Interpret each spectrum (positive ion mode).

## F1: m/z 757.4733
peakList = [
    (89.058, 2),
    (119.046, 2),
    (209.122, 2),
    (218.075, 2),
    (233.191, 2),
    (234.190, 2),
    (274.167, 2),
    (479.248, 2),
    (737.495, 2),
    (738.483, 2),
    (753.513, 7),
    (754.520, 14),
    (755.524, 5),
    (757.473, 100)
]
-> Ion formula probably C38H70NaO13+. This ion alone may not settle the call. Eluted at 9.1 min.

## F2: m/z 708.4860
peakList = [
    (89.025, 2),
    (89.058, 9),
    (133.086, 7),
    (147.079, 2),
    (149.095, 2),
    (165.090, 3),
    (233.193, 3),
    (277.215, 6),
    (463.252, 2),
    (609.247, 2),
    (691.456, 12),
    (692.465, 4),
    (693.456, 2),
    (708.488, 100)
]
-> Likely formula C36H66O12 ([M+NH4]+, ion C36H70NO12+). A better scan would help confirm this. Confidence 0.89. Eluted at 9.2 min.
Candidates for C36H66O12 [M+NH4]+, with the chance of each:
  Octoxynol-11, CC(C)(C)CC(C)(C)c1ccc(OCCOCCOCCOCCOCCOCCOCCOCCOCCOCCOCCO)cc1 25%
  CCCCCCCCc1ccc(OCCOCCOCCOCCOCCOCCOCCOCCOCCOCCOCCO)cc1 24%
  not listed 51%
Peaks:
  708.488: C36H70NO12+ precursor
  691.456: C36H67O12+ (NH3 lost)
  463.252: C22H39O10+
  277.215: C18H29O2+
  165.090: C10H13O2+
  149.095: C10H13O+
  147.079: C10H11O+
  133.086: C6H13O3+
  89.058: C4H9O2+

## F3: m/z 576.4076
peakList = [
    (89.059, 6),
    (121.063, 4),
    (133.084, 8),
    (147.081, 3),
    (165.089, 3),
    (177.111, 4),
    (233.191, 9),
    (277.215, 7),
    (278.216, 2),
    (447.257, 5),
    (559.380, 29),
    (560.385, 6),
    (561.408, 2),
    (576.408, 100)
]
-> Likely Anapoe-X-114, CC(C)(C)CC(C)(C)c1ccc(OCCOCCOCCOCCOCCOCCOCCOCCO)cc1 (C30H54O9, [M+NH4]+). Likely class: Benzene and substituted derivatives. Confidence 0.73. Eluted at 9.2 min.
Candidates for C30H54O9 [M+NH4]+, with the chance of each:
  Anapoe-X-114, CC(C)(C)CC(C)(C)c1ccc(OCCOCCOCCOCCOCCOCCOCCOCCO)cc1 73%
  CCCCCCCCc1ccc(OCCOCCOCCOCCOCCOCCOCCOCCO)cc1 4%
  not listed 23%
Peaks:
  576.408: C30H58NO9+ precursor
  559.380: C30H55O9+ (NH3 lost)
  447.257: C22H39O9+
  277.215: C18H29O2+
  177.111: C8H17O4+
  165.089: C10H13O2+
  147.081: C10H11O+
  133.084: C6H13O3+
  121.063: C8H9O+
  89.059: C4H9O2+

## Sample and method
Species: Citrus sinensis
Acquired on: maXis 4G
Study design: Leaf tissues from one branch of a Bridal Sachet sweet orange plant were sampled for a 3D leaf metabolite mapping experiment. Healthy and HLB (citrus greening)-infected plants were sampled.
This injection: extract: ethanol (100%); material: leaf
Dataset: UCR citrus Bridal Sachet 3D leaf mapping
Keywords: citrus, orange, HLB, greening, leaf
Accession: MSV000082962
